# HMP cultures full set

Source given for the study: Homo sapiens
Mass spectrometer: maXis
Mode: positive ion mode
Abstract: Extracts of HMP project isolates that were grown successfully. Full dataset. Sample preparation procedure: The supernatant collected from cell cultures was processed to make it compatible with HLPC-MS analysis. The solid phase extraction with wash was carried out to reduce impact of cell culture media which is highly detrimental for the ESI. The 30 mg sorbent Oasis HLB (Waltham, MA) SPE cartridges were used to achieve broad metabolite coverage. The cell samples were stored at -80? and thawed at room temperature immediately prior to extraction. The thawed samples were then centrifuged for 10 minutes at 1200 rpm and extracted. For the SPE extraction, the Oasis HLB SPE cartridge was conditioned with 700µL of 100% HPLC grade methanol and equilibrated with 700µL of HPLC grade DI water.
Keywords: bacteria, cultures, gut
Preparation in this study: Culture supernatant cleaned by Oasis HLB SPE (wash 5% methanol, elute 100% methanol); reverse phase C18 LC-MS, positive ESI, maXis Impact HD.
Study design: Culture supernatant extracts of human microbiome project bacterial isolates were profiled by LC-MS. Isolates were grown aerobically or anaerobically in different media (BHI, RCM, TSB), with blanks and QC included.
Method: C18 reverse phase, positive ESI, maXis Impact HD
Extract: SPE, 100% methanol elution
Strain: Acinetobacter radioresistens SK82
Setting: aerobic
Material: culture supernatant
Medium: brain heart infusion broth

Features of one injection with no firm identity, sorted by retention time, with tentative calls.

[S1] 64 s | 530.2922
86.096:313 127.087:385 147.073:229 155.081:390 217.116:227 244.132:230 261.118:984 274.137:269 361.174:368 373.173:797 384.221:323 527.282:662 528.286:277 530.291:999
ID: Ion C22H40N7O8+, likely [M+H]+ of C22H39N7O8; structure open. This scan alone may not settle the call. Confidence 0.77.
Candidates for C22H39N7O8 [M+H]+, with the chance of each: CCC(C)C(N)C(=O)NCC(=O)NC(C(=O)NC(CC(N)=O)C(=O)NC(CCC(N)=O)C(=O)O)C(C)C (13%); other (87%)
Fragment ions: 86.096 C5H12N+; 127.087 C6H11N2O+; 155.081 C7H11N2O2+; 244.132 C15H18NO2+; 261.118 C9H17N4O5+; 361.174 C19H25N2O5+

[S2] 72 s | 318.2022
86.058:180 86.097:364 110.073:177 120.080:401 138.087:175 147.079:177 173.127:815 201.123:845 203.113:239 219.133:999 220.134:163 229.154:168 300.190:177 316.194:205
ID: Ion C14H28N3O5+, likely [M+H]+ of C14H27N3O5; structure open. Confidence 0.79.
Candidates for C14H27N3O5 [M+H]+, with the chance of each: Ser-Leu-Val, CC(C)CC(NC(=O)C(N)CO)C(=O)NC(C(=O)O)C(C)C (18%); Ser-Ile-Val, CCC(C)C(NC(=O)C(N)CO)C(=O)NC(C(=O)O)C(C)C (13%); Thr-Val-Val, CC(C)C(NC(=O)C(NC(=O)C(N)C(C)O)C(C)C)C(=O)O (6%); other (63%)
Fragment ions: 86.097 C5H12N+; 120.080 C8H10N+; 138.087 C3H12N3O3+; 147.079 C10H11O+; 173.127 C8H17N2O2+; 201.123 C9H17N2O3+; 219.133 C9H19N2O4+ (loss of C5H9NO); 229.154 C11H21N2O3+ (loss of C3H7NO2); 300.190 C14H26N3O4+ (loss of H2O)

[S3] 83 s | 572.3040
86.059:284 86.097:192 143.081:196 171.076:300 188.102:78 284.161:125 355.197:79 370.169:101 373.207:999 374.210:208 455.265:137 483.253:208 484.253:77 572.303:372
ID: Small ions: 86.097 C5H12N+, 86.059 C4H8NO+. Formula: undetermined. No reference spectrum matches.

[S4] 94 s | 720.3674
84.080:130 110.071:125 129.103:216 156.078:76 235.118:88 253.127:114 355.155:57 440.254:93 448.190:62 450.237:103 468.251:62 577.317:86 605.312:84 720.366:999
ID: Small ions: 129.103 C6H13N2O+, 84.080 C5H10N+. Formula: undetermined. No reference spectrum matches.

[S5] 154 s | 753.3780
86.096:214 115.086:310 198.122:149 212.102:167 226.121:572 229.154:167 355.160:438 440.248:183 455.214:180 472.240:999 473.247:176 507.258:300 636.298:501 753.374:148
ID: Ion C33H53N8O12+, likely [M+H]+ of C33H52N8O12; structure open. Confidence 0.78.
Fragment ions: 86.096 C5H12N+; 115.086 C5H11N2O+; 198.122 C9H16N3O2+; 212.102 C9H14N3O3+; 229.154 C11H21N2O3+; 753.374 C33H53N8O12+ precursor

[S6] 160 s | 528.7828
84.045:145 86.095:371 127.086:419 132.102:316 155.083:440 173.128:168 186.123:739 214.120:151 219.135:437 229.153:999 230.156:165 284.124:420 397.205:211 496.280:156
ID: Small ions: 86.095 C5H12N+, 84.045 C4H6NO+. Formula: undetermined. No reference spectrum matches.

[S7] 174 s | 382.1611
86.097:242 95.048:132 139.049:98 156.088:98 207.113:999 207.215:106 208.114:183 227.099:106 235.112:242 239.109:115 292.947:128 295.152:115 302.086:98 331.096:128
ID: Small ions: 139.049 C6H7N2O2+, 86.097 C5H12N+. Formula: undetermined. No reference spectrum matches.
